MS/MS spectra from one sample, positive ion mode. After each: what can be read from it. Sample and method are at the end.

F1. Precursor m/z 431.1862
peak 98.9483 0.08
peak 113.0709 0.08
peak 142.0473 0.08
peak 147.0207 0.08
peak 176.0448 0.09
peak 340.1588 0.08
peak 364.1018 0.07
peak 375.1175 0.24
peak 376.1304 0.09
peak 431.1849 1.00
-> Low-mass fragments fit 113.0709 C5H9N2O+. tR 4.7 min.

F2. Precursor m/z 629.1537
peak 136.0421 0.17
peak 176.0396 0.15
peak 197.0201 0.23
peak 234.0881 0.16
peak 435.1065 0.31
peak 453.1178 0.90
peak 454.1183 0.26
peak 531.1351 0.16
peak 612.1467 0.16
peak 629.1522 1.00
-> Not annotated. tR 4.8 min.

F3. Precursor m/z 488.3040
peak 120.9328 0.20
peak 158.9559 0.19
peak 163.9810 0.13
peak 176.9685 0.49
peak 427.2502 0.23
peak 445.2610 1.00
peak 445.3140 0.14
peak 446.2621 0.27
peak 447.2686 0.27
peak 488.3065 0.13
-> Unassigned. tR 6.0 min.

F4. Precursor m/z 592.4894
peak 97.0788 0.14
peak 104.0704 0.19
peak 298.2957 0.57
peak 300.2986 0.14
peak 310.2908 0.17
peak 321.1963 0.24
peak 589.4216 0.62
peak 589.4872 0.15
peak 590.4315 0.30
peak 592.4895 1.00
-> Low-mass fragments fit 104.0704 C4H10NO2+. tR 6.4 min.

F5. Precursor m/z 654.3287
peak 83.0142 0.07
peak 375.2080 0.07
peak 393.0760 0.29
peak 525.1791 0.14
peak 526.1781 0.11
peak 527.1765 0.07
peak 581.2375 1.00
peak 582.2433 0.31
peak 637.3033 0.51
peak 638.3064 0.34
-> Neutral losses: NH3 to 637.3033. tR 6.6 min.

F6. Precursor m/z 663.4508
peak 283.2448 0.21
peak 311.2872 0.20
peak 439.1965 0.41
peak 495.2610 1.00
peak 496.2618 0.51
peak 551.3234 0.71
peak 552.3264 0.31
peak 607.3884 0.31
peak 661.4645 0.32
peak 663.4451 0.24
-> Ion formula C42H64O4P+; adduct and structure open. A better scan would help confirm this. tR 7.0 min.

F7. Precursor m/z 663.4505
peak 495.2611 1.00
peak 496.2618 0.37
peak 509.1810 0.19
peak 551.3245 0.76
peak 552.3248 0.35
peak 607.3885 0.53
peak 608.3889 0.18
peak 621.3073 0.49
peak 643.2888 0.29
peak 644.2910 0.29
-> Ion C42H64O4P+, likely [M+H]+ of C42H63O4P; structure open. Some main peaks are unassigned, so the spectrum may be mixed. tR 7.2 min.

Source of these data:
Species: Homo sapiens
Mass spectrometer: maXis
Study design: Cross-sectional and some longitudinal sputum samples from adult patients were profiled by untargeted LC-MS/MS to relate sputum metabolome to disease severity and microbiome. Samples were extracted with ethyl acetate/methanol and with ethanol.
Run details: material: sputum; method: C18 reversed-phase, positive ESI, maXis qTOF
Title: Cross Sectional CF Sputum Samples
Keywords: cystic fibrosis, sputum
